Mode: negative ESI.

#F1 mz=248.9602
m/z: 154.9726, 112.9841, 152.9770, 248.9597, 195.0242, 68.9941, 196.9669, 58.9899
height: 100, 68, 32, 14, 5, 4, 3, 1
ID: Reads as inorganic or metal-containing ion. Observed at 2106 s. Collision energy 21.5.

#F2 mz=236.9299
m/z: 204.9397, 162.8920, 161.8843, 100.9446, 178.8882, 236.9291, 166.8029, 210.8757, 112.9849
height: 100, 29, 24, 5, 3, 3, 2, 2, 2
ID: Reads as inorganic or metal-containing ion. Observed at 2106 s. Collision energy 21.5.

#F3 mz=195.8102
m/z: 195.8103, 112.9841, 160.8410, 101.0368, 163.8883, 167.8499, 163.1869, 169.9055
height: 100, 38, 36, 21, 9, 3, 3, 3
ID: Reads as inorganic or metal-containing ion. Observed at 2103 s. Collision energy 21.5.

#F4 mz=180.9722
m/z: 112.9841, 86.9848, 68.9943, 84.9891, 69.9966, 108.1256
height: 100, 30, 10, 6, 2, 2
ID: Reads as inorganic or metal-containing ion. Observed at 2105 s. Collision energy 21.5.

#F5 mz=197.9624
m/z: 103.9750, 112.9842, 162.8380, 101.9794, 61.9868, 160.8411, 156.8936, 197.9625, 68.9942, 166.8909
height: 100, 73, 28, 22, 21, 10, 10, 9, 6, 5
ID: Reads as inorganic or metal-containing ion. Observed at 2106 s. Collision energy 21.5.

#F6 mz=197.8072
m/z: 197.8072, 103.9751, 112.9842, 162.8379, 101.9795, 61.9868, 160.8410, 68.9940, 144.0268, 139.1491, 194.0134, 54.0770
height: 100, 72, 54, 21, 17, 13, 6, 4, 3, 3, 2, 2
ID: Reads as inorganic or metal-containing ion. The spectrum may be mixed. Observed at 2105 s. Collision energy 21.5.

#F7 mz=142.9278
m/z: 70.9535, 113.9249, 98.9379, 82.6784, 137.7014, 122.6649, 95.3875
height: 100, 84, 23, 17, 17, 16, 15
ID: Reads as inorganic or metal-containing ion. This scan alone may not settle the call. The spectrum may be mixed. Observed at 2104 s. Collision energy 21.5.

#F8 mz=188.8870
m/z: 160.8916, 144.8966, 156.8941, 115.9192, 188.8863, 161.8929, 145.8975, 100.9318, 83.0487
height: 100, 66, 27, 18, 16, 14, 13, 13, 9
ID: Reads as inorganic or metal-containing ion. Observed at 2105 s. Collision energy 21.5.

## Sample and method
Sample origin: Solanum lycopersicum
Mass spectrometer: Thermo Q Exactive Plus Orbitrap
Study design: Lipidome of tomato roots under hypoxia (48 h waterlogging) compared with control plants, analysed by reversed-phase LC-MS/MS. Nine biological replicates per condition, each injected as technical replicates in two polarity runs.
Material: roots
Strain: Moneymaker
Method: C30 reversed phase, negative mode
Extract: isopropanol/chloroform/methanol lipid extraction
Treatment: control (no waterlogging)
Study: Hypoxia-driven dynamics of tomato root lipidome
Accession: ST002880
